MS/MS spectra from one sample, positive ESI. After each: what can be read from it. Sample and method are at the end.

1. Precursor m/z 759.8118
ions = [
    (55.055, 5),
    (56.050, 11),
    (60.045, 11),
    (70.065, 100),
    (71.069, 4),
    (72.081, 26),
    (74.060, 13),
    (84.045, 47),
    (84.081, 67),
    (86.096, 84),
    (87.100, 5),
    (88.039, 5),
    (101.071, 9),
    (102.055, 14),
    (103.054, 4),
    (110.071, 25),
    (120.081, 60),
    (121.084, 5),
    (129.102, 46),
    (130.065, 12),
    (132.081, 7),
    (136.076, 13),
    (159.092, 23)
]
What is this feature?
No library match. No formula scored well. By mass alone: 159.092 C10H11N2+, 136.076 C8H10NO+, 132.081 C9H10N+, 130.065 C9H8N+, 129.102 C6H13N2O+, 120.081 C8H10N+, 110.071 C5H8N3+, 102.055 C4H8NO2+, 101.071 C4H9N2O+, 86.096 C5H12N+, 84.081 C5H10N+, 84.045 C4H6NO+, 74.060 C3H8NO+, 72.081 C4H10N+, 70.065 C4H8N+, 60.045 C2H6NO+, 56.050 C3H6N+. Retention time: 4.2 min.

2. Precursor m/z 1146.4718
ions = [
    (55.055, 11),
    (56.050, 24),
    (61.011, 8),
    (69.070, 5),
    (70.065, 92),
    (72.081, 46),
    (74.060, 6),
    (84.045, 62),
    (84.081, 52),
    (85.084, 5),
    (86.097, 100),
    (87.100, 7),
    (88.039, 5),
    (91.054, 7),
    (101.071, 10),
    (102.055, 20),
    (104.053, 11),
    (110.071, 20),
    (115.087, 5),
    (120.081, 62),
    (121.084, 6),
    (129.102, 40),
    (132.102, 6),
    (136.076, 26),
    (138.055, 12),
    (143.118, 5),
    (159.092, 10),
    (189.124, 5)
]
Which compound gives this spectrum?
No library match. No formula scored well. By mass alone: 159.092 C10H11N2+, 143.118 C7H15N2O+, 138.055 C7H8NO2+, 136.076 C8H10NO+, 132.102 C6H14NO2+, 129.102 C6H13N2O+, 120.081 C8H10N+, 115.087 C5H11N2O+, 110.071 C5H8N3+, 102.055 C4H8NO2+, 101.071 C4H9N2O+, 91.054 C7H7+, 86.097 C5H12N+, 84.081 C5H10N+, 84.045 C4H6NO+, 74.060 C3H8NO+, 72.081 C4H10N+, 70.065 C4H8N+, 56.050 C3H6N+, 55.055 C4H7+. Retention time: 4.0 min.

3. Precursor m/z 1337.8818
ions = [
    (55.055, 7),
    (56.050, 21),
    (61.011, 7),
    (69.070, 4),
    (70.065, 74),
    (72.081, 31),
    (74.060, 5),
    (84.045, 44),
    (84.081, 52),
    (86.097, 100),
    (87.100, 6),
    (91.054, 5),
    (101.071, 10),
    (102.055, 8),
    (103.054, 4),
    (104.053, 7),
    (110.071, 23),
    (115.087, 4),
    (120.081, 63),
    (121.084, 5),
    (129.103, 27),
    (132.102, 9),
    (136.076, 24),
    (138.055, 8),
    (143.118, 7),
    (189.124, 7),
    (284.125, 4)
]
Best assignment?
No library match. No formula scored well. By mass alone: 143.118 C7H15N2O+, 138.055 C7H8NO2+, 136.076 C8H10NO+, 132.102 C6H14NO2+, 129.103 C6H13N2O+, 120.081 C8H10N+, 110.071 C5H8N3+, 102.055 C4H8NO2+, 101.071 C4H9N2O+, 86.097 C5H12N+, 84.081 C5H10N+, 84.045 C4H6NO+, 72.081 C4H10N+, 70.065 C4H8N+, 56.050 C3H6N+, 55.055 C4H7+. Retention time: 3.9 min.

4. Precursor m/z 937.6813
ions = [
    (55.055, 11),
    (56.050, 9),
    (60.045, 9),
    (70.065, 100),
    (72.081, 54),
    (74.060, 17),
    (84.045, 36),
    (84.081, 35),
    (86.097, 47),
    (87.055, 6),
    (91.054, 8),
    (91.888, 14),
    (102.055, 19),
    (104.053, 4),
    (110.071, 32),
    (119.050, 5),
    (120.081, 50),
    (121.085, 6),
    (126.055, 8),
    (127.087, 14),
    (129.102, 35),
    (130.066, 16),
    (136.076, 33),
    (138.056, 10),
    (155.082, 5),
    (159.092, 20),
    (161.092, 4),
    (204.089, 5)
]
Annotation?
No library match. No formula scored well. By mass alone: 159.092 C10H11N2+, 138.056 C7H8NO2+, 136.076 C8H10NO+, 130.066 C9H8N+, 129.102 C6H13N2O+, 127.087 C6H11N2O+, 126.055 C6H8NO2+, 120.081 C8H10N+, 110.071 C5H8N3+, 102.055 C4H8NO2+, 91.054 C7H7+, 87.055 C3H7N2O+, 86.097 C5H12N+, 84.081 C5H10N+, 84.045 C4H6NO+, 74.060 C3H8NO+, 72.081 C4H10N+, 70.065 C4H8N+. Retention time: 4.0 min.

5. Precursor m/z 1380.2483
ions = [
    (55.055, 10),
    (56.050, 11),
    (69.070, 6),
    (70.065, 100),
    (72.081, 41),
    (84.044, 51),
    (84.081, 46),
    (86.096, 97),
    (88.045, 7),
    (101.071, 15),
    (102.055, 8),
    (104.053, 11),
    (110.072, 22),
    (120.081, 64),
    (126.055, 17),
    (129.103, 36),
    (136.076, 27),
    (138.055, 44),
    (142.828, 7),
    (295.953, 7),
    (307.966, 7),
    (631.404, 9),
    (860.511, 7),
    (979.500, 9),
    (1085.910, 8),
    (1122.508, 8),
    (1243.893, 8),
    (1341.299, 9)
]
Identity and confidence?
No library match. No formula scored well. By mass alone: 138.055 C7H8NO2+, 136.076 C8H10NO+, 129.103 C6H13N2O+, 126.055 C6H8NO2+, 120.081 C8H10N+, 110.072 C5H8N3+, 102.055 C4H8NO2+, 101.071 C4H9N2O+, 86.096 C5H12N+, 84.081 C5H10N+, 84.044 C4H6NO+, 72.081 C4H10N+, 70.065 C4H8N+, 69.070 C5H9+, 56.050 C3H6N+, 55.055 C4H7+. Retention time: 4.3 min.

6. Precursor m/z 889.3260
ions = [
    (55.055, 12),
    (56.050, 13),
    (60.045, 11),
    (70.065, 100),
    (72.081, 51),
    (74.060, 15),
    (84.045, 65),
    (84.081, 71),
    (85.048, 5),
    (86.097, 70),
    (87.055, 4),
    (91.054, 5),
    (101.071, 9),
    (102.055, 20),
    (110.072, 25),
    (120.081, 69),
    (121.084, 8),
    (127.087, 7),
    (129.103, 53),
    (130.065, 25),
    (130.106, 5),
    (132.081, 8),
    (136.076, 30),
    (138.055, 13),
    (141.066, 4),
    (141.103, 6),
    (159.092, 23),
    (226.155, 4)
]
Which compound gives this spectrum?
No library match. No formula scored well. By mass alone: 159.092 C10H11N2+, 141.103 C7H13N2O+, 138.055 C7H8NO2+, 136.076 C8H10NO+, 132.081 C9H10N+, 130.065 C9H8N+, 129.103 C6H13N2O+, 127.087 C6H11N2O+, 120.081 C8H10N+, 110.072 C5H8N3+, 102.055 C4H8NO2+, 101.071 C4H9N2O+, 91.054 C7H7+, 86.097 C5H12N+, 84.081 C5H10N+, 84.045 C4H6NO+, 74.060 C3H8NO+, 72.081 C4H10N+, 70.065 C4H8N+, 60.045 C2H6NO+, 56.050 C3H6N+, 55.055 C4H7+. Retention time: 4.4 min.

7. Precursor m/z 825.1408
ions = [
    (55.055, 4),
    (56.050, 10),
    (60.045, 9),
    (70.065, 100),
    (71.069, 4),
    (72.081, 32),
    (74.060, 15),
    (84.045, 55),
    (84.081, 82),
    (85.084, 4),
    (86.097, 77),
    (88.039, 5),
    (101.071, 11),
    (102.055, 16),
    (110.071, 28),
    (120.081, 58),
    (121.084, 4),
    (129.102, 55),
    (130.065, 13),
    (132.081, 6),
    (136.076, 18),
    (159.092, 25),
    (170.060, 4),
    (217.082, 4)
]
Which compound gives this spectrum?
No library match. No formula scored well. By mass alone: 159.092 C10H11N2+, 136.076 C8H10NO+, 132.081 C9H10N+, 130.065 C9H8N+, 129.102 C6H13N2O+, 120.081 C8H10N+, 110.071 C5H8N3+, 102.055 C4H8NO2+, 101.071 C4H9N2O+, 86.097 C5H12N+, 84.081 C5H10N+, 84.045 C4H6NO+, 74.060 C3H8NO+, 72.081 C4H10N+, 70.065 C4H8N+, 60.045 C2H6NO+, 56.050 C3H6N+. Retention time: 4.4 min.

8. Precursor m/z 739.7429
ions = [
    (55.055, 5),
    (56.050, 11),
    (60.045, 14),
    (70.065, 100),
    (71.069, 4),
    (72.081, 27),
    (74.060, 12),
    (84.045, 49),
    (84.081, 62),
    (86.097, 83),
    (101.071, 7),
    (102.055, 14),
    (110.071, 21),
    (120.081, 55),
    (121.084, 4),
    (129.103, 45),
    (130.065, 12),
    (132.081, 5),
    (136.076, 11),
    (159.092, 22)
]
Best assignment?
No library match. Candidate ion formulas, none certain: C50H95N2O+ (87% of fragment height). By mass alone: 159.092 C10H11N2+, 136.076 C8H10NO+, 132.081 C9H10N+, 130.065 C9H8N+, 129.103 C6H13N2O+, 120.081 C8H10N+, 110.071 C5H8N3+, 102.055 C4H8NO2+, 101.071 C4H9N2O+, 86.097 C5H12N+, 84.081 C5H10N+, 84.045 C4H6NO+, 74.060 C3H8NO+, 72.081 C4H10N+, 70.065 C4H8N+, 60.045 C2H6NO+, 56.050 C3H6N+, 55.055 C4H7+. Retention time: 4.5 min.

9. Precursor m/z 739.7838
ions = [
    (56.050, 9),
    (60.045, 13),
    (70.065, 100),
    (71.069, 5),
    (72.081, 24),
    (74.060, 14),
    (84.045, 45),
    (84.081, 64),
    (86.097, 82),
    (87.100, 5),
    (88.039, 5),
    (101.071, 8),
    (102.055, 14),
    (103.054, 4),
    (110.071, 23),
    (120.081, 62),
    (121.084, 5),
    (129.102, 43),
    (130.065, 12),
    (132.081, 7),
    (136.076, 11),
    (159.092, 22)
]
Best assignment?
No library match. No formula scored well. By mass alone: 159.092 C10H11N2+, 136.076 C8H10NO+, 132.081 C9H10N+, 130.065 C9H8N+, 129.102 C6H13N2O+, 120.081 C8H10N+, 110.071 C5H8N3+, 102.055 C4H8NO2+, 101.071 C4H9N2O+, 86.097 C5H12N+, 84.081 C5H10N+, 84.045 C4H6NO+, 74.060 C3H8NO+, 72.081 C4H10N+, 70.065 C4H8N+, 60.045 C2H6NO+, 56.050 C3H6N+. Retention time: 4.2 min.

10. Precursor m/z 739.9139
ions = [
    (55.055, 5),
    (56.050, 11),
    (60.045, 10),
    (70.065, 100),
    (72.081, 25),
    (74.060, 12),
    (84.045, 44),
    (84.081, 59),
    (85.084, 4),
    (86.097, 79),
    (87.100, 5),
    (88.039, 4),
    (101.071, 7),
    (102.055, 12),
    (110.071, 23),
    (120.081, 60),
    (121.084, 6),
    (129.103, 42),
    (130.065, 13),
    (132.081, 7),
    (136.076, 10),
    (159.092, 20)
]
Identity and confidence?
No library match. No formula scored well. By mass alone: 159.092 C10H11N2+, 136.076 C8H10NO+, 132.081 C9H10N+, 130.065 C9H8N+, 129.103 C6H13N2O+, 120.081 C8H10N+, 110.071 C5H8N3+, 102.055 C4H8NO2+, 101.071 C4H9N2O+, 86.097 C5H12N+, 84.081 C5H10N+, 84.045 C4H6NO+, 74.060 C3H8NO+, 72.081 C4H10N+, 70.065 C4H8N+, 60.045 C2H6NO+, 56.050 C3H6N+, 55.055 C4H7+. Retention time: 4.6 min.

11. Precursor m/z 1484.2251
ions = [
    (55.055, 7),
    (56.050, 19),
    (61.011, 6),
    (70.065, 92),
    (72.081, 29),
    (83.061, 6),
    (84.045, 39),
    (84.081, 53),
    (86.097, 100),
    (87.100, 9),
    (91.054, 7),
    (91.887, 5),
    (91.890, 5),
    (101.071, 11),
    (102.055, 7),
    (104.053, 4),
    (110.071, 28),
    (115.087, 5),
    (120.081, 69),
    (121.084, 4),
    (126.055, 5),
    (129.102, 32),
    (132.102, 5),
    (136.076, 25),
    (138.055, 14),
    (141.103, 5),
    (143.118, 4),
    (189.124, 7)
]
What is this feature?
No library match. No formula scored well. By mass alone: 141.103 C7H13N2O+, 138.055 C7H8NO2+, 136.076 C8H10NO+, 129.102 C6H13N2O+, 120.081 C8H10N+, 110.071 C5H8N3+, 102.055 C4H8NO2+, 101.071 C4H9N2O+, 91.054 C7H7+, 86.097 C5H12N+, 84.081 C5H10N+, 84.045 C4H6NO+, 83.061 C4H7N2+, 72.081 C4H10N+, 70.065 C4H8N+, 56.050 C3H6N+, 55.055 C4H7+. Retention time: 4.0 min.

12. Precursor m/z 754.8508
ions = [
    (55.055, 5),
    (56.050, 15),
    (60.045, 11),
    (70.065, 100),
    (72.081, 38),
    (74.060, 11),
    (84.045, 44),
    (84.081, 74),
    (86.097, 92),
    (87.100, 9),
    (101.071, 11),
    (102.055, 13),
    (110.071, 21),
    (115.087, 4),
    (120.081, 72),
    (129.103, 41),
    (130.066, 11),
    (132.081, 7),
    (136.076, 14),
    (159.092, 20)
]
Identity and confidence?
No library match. No formula scored well. By mass alone: 159.092 C10H11N2+, 136.076 C8H10NO+, 132.081 C9H10N+, 130.066 C9H8N+, 129.103 C6H13N2O+, 120.081 C8H10N+, 110.071 C5H8N3+, 102.055 C4H8NO2+, 101.071 C4H9N2O+, 86.097 C5H12N+, 84.081 C5H10N+, 84.045 C4H6NO+, 74.060 C3H8NO+, 72.081 C4H10N+, 70.065 C4H8N+, 60.045 C2H6NO+, 56.050 C3H6N+, 55.055 C4H7+. Retention time: 4.3 min.

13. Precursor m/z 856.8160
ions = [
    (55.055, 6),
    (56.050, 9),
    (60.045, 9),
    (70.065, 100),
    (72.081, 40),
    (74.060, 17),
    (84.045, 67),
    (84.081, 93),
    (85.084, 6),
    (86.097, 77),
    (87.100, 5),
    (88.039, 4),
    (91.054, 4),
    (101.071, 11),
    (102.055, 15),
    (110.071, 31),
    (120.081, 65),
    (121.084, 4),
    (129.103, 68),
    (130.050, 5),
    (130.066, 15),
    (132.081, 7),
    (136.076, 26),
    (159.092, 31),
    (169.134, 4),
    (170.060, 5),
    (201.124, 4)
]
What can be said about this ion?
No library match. No formula scored well. By mass alone: 159.092 C10H11N2+, 136.076 C8H10NO+, 132.081 C9H10N+, 130.066 C9H8N+, 130.050 C5H8NO3+, 129.103 C6H13N2O+, 120.081 C8H10N+, 110.071 C5H8N3+, 102.055 C4H8NO2+, 101.071 C4H9N2O+, 86.097 C5H12N+, 84.081 C5H10N+, 84.045 C4H6NO+, 74.060 C3H8NO+, 72.081 C4H10N+, 70.065 C4H8N+, 60.045 C2H6NO+, 56.050 C3H6N+, 55.055 C4H7+. Retention time: 4.3 min.

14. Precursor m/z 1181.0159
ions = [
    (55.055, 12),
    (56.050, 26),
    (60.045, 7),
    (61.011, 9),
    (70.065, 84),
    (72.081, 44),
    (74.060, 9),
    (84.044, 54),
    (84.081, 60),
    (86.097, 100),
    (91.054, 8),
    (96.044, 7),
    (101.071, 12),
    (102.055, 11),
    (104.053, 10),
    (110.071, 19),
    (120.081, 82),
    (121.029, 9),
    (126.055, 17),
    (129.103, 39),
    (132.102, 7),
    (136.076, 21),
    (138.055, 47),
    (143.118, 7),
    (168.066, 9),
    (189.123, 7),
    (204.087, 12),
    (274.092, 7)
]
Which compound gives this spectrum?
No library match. No formula scored well. By mass alone: 168.066 C8H10NO3+, 143.118 C7H15N2O+, 138.055 C7H8NO2+, 136.076 C8H10NO+, 132.102 C6H14NO2+, 129.103 C6H13N2O+, 126.055 C6H8NO2+, 120.081 C8H10N+, 110.071 C5H8N3+, 102.055 C4H8NO2+, 101.071 C4H9N2O+, 96.044 C5H6NO+, 91.054 C7H7+, 86.097 C5H12N+, 84.081 C5H10N+, 84.044 C4H6NO+, 74.060 C3H8NO+, 72.081 C4H10N+, 70.065 C4H8N+, 60.045 C2H6NO+, 56.050 C3H6N+, 55.055 C4H7+. Retention time: 4.1 min.

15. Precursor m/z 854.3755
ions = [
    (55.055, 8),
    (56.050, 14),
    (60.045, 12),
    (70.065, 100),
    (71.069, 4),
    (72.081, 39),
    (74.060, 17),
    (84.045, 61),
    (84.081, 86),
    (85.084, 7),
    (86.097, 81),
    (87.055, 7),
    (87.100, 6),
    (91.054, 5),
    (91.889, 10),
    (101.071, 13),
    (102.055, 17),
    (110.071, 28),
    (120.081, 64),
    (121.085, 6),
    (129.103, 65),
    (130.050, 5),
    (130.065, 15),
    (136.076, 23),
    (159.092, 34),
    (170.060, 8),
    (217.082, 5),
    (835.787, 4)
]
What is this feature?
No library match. No formula scored well. By mass alone: 159.092 C10H11N2+, 136.076 C8H10NO+, 130.065 C9H8N+, 129.103 C6H13N2O+, 120.081 C8H10N+, 110.071 C5H8N3+, 102.055 C4H8NO2+, 101.071 C4H9N2O+, 87.055 C3H7N2O+, 86.097 C5H12N+, 84.081 C5H10N+, 84.045 C4H6NO+, 74.060 C3H8NO+, 72.081 C4H10N+, 70.065 C4H8N+, 60.045 C2H6NO+, 56.050 C3H6N+, 55.055 C4H7+. Retention time: 4.4 min.

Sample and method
Organism: Homo sapiens
MS platform: Q Exactive
Study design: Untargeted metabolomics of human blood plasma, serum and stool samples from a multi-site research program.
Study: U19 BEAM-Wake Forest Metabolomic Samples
Tags: Serum, Plasma, Fecal
